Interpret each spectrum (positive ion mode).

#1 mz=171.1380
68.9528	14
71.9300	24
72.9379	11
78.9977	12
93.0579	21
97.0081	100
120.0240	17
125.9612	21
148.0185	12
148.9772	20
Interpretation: C10H19O2+; most likely C10H18O2 as [M+H]+. No structure assigned. Much of the strong signal is not assigned to this ion. Observed at 3.6 min.

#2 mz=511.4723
53.0029	12	C3HO+
55.0547	36	C4H7+
57.0707	100	C4H9+
71.0858	37	C5H11+
83.0496	10	C5H7O+
85.1017	8	C6H13+
101.0600	27	C5H9O2+
129.0549	10	C6H9O3+
369.2977	7
426.8531	7
Interpretation: Tentative composition C32H63O4+. Observed at 3.3 min.

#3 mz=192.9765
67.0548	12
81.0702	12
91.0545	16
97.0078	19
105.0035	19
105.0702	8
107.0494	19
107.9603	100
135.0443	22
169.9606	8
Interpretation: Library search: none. No confident formula. Observed at 3.6 min.

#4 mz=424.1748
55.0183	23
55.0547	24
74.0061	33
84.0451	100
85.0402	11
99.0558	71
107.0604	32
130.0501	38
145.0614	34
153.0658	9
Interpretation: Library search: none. Ranked ion formulas (unconfirmed): C16H30N3O8S+ (score 0.19, explains 88%). By mass alone: 153.0658 C7H9N2O2+, 145.0614 C5H9N2O3+, 130.0501 C5H8NO3+, 107.0604 C6H7N2+, 99.0558 C4H7N2O+, 85.0402 C3H5N2O+, 84.0451 C4H6NO+, 55.0547 C4H7+, 55.0183 C3H3O+. Commonly read as 84.0451 (glutamate or glutamine fragment), though other structures fit. Observed at 3.6 min.

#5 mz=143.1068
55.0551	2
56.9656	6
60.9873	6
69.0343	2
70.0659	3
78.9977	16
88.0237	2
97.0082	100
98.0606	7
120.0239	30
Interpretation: Tentative composition C8H15O2+. This spectrum alone may not be enough to confirm it. Much of the strong signal is not assigned to this ion. Observed at 3.4 min.

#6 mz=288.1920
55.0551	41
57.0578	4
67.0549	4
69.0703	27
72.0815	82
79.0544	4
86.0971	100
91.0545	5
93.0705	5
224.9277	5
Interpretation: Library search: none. No confident formula. By mass alone: 91.0545 C7H7+, 69.0703 C5H9+. Observed at 3.5 min.

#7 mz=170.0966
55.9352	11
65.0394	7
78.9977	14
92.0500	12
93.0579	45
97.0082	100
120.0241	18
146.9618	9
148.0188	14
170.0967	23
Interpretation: Composition C12H12N+; not identified further. Observed at 3.3 min.

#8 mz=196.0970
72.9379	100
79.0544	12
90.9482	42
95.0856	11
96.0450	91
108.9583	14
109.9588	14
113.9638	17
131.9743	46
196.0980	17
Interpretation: Tentative composition C10H14NO3+. This spectrum alone may not be enough to confirm it. Much of the strong signal is not assigned to this ion. Observed at 3.3 min.

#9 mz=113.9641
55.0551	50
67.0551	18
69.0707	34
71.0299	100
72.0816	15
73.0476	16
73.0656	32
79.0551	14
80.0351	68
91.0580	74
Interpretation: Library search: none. No confident formula. Observed at 3.4 min.

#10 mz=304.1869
55.0548	7	C4H7+
56.0502	20	C3H6N+
57.9575	5
61.9898	5
67.0547	6	C5H7+
69.0702	28	C5H9+
74.0607	54	C3H8NO+
86.0971	100	C5H12N+
226.0157	8
267.9044	7
Interpretation: Tentative composition C13H26N3O5+. Observed at 3.6 min.
Possible structures for C13H25N3O5 [M+H]+ (probability): Ile-Ala-Thr, CCC(C)C(N)C(=O)NC(C)C(=O)NC(C(=O)O)C(C)O (20%) | Thr-Ile-Ala, CCC(C)C(NC(=O)C(N)C(C)O)C(=O)NC(C)C(=O)O (6%) | Leu-Thr-Ala, CC(C)CC(N)C(=O)NC(C(=O)NC(C)C(=O)O)C(C)O (6%) | Ile-Thr-Ala, CCC(C)C(N)C(=O)NC(C(=O)NC(C)C(=O)O)C(C)O (6%) | other (62%)

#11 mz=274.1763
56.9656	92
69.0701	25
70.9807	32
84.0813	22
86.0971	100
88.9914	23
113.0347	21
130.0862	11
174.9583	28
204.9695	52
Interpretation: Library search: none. No confident formula. By mass alone: 130.0862 C6H12NO2+, 113.0347 C4H5N2O2+, 86.0971 C5H12N+, 84.0813 C5H10N+, 69.0701 C5H9+. Commonly read as 86.0971 (leucine or isoleucine immonium), 84.0813 (lysine or pipecolate immonium), though other structures fit. Observed at 3.3 min.

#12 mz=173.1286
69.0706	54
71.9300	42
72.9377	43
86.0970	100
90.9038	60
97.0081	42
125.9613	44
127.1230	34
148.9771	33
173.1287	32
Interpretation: C8H17N2O2+; most likely C8H16N2O2 as [M+H]+. No structure assigned. Much of the strong signal is not assigned to this ion. Observed at 3.3 min.

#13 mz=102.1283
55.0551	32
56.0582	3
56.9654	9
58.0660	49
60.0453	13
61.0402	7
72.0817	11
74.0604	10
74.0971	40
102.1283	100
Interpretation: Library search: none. No confident formula. Neutral losses: C2H4 to 74.0971. Observed at 3.6 min.

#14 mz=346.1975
53.0028	3
55.0547	19	C4H7+
56.0499	4
57.0579	4
61.9650	4
69.0702	22	C5H9+
70.0659	4	C4H8N+
72.0815	65	C4H10N+
86.0971	100	C5H12N+
239.8659	4
Interpretation: Tentatively Ile-Asp-Val, CCC(C)C(N)C(=O)NC(CC(=O)O)C(=O)NC(C(=O)O)C(C)C or a related isomer (C15H27N3O6, [M+H]+). Likely class: Polypeptides. Observed at 3.3 min.
Possible structures for C15H27N3O6 [M+H]+ (probability): Ile-Asp-Val, CCC(C)C(N)C(=O)NC(CC(=O)O)C(=O)NC(C(=O)O)C(C)C (61%) | other (39%)

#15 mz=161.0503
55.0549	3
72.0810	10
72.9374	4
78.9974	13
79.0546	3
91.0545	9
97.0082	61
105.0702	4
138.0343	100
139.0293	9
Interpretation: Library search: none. No confident formula. Observed at 3.3 min.

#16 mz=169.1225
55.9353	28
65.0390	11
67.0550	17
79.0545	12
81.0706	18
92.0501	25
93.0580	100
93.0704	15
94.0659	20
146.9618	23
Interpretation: C10H17O2+; most likely C10H16O2 as [M+H]+. No structure assigned. Much of the strong signal is not assigned to this ion. Observed at 3.6 min.

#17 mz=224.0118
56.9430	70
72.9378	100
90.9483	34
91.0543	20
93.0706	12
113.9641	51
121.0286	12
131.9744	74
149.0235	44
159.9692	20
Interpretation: Likely inorganic or metal-containing ion. Observed at 3.3 min.

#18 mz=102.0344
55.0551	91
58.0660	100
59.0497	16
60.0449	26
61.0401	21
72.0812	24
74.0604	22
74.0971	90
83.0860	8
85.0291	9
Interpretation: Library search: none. No confident formula. Observed at 3.3 min.

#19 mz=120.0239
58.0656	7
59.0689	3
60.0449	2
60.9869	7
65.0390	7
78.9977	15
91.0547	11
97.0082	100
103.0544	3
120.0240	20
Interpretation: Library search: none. No confident formula. Observed at 3.5 min.

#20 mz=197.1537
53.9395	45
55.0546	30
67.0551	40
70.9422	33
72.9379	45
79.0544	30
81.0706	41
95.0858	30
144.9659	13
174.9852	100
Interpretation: Composition C12H21O2+; not identified further. Much of the strong signal is not assigned to this ion. Observed at 3.6 min.

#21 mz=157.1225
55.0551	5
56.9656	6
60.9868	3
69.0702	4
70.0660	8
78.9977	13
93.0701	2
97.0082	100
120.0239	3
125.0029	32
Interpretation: Tentative composition C9H17O2+. Much of the strong signal is not assigned to this ion. Observed at 3.4 min.

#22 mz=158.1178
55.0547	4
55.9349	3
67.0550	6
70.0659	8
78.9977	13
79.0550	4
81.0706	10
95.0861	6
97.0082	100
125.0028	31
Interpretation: Tentative composition C8H16NO2+. Much of the strong signal is not assigned to this ion. Observed at 3.4 min.

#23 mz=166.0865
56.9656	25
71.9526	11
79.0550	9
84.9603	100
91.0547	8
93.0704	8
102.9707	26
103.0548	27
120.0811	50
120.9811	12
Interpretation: Likely Phenylalanine, NC(Cc1ccccc1)C(=O)O (C9H11NO2, [M+H]+). Much of the strong signal is not assigned to this ion. Observed at 3.3 min.

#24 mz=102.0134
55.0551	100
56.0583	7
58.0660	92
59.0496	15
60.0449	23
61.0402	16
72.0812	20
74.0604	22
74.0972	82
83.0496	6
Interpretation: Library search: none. No confident formula. Observed at 3.6 min.

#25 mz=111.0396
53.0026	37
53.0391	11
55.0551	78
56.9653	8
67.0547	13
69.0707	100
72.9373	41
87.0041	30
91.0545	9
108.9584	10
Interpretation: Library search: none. No confident formula. Observed at 3.5 min.

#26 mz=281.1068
54.0347	12	C3H4N+
55.0425	16
65.0394	6	C5H5+
81.0455	22	C4H5N2+
82.0532	26
122.0717	16	C6H8N3+
123.0795	100	C6H9N3+•
149.0234	17
150.0269	17
281.1068	13	C12H17N4O2S+ precursor
Interpretation: C12H17N4O2S+; most likely C12H16N4O2S as [M+H]+. No structure assigned. Observed at 3.3 min.
Possible structures for C12H16N4O2S [M+H]+ (probability): Cc1ncc(Cn2c(C)c(CCO)sc2=O)c(N)n1 (50%) | other (50%)

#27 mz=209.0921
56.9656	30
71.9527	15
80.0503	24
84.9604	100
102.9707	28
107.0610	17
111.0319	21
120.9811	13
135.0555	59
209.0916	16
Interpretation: Tentative composition C10H13N2O3+. Much of the strong signal is not assigned to this ion. Observed at 3.4 min.

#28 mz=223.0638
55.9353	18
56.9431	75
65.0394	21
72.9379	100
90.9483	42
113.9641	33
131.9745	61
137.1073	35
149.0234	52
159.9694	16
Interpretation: Reads as iron adduct ion (FeC8H15N4+). Observed at 3.4 min.

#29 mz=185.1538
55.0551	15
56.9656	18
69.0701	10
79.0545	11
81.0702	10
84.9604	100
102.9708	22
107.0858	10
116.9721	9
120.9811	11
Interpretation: C11H21O2+; most likely C11H20O2 as [M+H]+. No structure assigned. Much of the strong signal is not assigned to this ion. Observed at 3.3 min.

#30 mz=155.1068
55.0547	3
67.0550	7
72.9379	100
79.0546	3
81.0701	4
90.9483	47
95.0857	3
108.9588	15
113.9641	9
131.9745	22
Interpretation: C9H15O2+; most likely C9H14O2 as [M+H]+. No structure assigned. Much of the strong signal is not assigned to this ion. Observed at 3.7 min.

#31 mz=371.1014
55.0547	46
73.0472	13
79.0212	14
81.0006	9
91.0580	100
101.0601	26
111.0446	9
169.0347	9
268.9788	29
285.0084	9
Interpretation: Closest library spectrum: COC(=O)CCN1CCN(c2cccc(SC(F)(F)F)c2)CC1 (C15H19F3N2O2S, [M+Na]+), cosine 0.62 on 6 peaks; too weak to name it. No confident formula. By mass alone: 111.0446 C6H7O2+, 101.0601 C5H9O2+, 55.0547 C4H7+. Observed at 3.5 min.

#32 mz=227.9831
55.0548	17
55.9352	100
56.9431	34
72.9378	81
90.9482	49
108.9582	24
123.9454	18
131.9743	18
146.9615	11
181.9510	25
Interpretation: Likely inorganic or metal-containing ion. Observed at 3.3 min.

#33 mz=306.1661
56.0501	6	C3H6N+
60.0452	100	C2H6NO+
74.0606	13	C3H8NO+
79.0545	9	C6H7+
81.0702	9	C6H9+
84.0448	7	C4H6NO+
86.0971	68	C5H12N+
102.0557	38	C4H8NO2+
132.1021	23	C6H14NO2+
147.0766	11	C5H11N2O3+
Interpretation: C12H24N3O6+; most likely C12H23N3O6 as [M+H]+. No structure assigned. Observed at 3.6 min.
Possible structures for C12H23N3O6 [M+H]+ (probability): Ser-Ser-Leu, CC(C)CC(NC(=O)C(CO)NC(=O)C(N)CO)C(=O)O (24%) | Leu-Ser-Ser, CC(C)CC(N)C(=O)NC(CO)C(=O)NC(CO)C(=O)O (14%) | Ser-Ser-Ile, CCC(C)C(NC(=O)C(CO)NC(=O)C(N)CO)C(=O)O (11%) | Ser-Ile-Ser, CCC(C)C(NC(=O)C(N)CO)C(=O)NC(CO)C(=O)O (8%) | other (43%)

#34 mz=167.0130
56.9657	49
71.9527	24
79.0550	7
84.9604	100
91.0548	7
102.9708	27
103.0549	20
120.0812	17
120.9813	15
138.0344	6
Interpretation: Reads as calcium adduct ion (CaC5H7N2O2+). Observed at 3.3 min.

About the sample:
Acquired on: Thermo-Fisher Q-Orbitrap MS/MS
Preparation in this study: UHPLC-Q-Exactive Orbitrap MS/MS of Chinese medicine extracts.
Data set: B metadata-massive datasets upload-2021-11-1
